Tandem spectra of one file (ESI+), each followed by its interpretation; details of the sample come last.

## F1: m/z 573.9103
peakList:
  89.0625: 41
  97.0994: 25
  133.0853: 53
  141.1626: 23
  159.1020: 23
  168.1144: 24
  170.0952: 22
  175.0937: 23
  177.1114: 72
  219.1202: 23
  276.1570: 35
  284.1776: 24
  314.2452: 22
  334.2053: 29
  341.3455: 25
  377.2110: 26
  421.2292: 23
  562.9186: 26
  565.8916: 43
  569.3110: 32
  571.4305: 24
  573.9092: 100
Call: Small ions: 159.1020 C8H15O3+, 141.1626 C10H21+. RT = 484 s

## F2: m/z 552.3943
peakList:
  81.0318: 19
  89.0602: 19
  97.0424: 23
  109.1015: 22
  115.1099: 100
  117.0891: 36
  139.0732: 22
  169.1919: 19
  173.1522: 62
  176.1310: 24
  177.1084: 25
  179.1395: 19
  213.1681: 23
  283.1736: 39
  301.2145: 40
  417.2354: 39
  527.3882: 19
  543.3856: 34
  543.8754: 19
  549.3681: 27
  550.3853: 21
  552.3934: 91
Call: Small ions: 109.1015 C8H13+, 89.0602 C4H9O2+. Often a marker: 89.0602 (polyethylene glycol unit); isomers are possible. RT = 486 s

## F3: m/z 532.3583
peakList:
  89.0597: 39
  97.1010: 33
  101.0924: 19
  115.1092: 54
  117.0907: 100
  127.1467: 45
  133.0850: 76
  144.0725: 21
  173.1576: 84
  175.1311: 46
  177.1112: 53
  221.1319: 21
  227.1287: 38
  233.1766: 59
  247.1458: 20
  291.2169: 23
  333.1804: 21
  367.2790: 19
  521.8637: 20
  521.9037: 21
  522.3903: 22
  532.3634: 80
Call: Small ions: 97.1010 C7H13+, 89.0597 C4H9O2+. Often a marker: 89.0597 (polyethylene glycol unit); isomers are possible. RT = 487 s

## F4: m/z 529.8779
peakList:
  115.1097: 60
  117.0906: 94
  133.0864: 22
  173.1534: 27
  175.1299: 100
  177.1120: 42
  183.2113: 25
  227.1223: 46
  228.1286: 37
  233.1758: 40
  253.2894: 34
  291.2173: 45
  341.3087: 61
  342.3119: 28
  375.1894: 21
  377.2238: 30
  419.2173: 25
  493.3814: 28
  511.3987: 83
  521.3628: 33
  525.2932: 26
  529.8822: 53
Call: Small ions: 133.0864 C6H13O3+. Often a marker: 133.0864 (polyethylene glycol unit); isomers are possible. RT = 487 s

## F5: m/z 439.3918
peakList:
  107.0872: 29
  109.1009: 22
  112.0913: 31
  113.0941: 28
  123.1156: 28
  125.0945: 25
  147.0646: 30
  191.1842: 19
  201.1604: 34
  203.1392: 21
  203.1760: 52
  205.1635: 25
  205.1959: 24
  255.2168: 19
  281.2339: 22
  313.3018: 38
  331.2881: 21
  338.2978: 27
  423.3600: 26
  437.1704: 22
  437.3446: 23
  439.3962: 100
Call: Ion formula probably C31H51O+. This scan alone may not settle the call. Some main peaks are unassigned, so the spectrum may be mixed. RT = 487 s

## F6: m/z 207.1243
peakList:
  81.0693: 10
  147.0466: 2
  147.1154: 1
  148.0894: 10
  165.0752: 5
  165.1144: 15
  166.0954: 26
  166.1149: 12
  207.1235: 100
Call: Composition C10H15N4O+; not identified further. This scan alone may not settle the call. RT = 490 s

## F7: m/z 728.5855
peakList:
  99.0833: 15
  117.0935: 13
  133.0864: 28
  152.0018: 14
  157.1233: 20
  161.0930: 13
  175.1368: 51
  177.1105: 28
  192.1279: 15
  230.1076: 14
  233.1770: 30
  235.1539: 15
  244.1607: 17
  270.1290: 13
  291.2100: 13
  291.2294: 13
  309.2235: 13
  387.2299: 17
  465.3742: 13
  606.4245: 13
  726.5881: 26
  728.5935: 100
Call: Ion formula probably C38H82NO11+. This scan alone may not settle the call. RT = 495 s

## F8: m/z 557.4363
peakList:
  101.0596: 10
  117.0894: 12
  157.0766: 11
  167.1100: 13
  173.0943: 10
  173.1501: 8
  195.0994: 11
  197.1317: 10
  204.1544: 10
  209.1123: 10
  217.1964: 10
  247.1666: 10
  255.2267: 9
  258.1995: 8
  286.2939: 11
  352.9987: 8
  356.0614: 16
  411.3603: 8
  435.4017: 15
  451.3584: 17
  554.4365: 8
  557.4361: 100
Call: Ion formula probably C30H62NaO7+. Another ion of the same compound would help confirm this. RT = 502 s

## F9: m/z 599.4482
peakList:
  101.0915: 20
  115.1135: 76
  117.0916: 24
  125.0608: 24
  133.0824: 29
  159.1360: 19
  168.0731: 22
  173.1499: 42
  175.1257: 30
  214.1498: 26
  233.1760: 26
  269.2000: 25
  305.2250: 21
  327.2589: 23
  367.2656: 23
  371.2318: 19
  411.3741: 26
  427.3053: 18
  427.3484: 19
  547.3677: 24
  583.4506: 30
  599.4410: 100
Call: Small ions: 125.0608 C7H9O2+, 117.0916 C6H13O2+. RT = 503 s

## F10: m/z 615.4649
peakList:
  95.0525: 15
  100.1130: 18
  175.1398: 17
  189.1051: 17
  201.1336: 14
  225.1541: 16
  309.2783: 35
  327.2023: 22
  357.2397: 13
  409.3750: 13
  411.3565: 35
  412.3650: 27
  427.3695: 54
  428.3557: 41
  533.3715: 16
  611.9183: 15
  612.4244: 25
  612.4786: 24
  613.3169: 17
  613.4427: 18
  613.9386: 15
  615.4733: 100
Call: Small ions: 100.1130 C6H14N+. RT = 504 s

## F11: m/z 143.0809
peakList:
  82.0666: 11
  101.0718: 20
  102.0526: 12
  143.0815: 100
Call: Ion formula probably C6H11N2O2+. This scan alone may not settle the call. RT = 511 s

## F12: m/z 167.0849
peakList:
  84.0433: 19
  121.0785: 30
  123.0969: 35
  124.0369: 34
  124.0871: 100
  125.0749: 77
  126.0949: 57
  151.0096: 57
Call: Mass differences fit C2H2O to 125.0749, CH2O2 to 121.0785. RT = 521 s

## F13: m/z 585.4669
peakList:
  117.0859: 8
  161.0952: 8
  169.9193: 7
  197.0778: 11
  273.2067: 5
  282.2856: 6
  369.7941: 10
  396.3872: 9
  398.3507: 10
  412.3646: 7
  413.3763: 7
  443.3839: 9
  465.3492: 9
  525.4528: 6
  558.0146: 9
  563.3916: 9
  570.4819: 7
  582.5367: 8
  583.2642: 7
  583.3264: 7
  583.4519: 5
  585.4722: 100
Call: Ion formula probably C32H66NaO7+. Another ion of the same compound would help confirm this. RT = 522 s

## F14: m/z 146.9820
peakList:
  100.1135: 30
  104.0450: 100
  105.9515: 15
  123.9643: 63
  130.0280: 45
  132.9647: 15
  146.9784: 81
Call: Reads as inorganic or metal-containing ion. This scan alone may not settle the call. RT = 524 s

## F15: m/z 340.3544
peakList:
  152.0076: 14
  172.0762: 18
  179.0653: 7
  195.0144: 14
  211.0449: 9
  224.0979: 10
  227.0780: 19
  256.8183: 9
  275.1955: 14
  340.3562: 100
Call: Ion formula probably C22H46NO+. This scan alone may not settle the call. RT = 527 s

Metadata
Organism: Homo sapiens
Acquired on: maXis
Preparation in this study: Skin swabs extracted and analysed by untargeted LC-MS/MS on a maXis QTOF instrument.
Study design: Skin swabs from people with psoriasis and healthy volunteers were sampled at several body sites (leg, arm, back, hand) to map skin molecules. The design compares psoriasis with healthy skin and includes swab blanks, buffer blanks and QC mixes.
Run details: material: skin swab; clinical group: psoriasis
Study: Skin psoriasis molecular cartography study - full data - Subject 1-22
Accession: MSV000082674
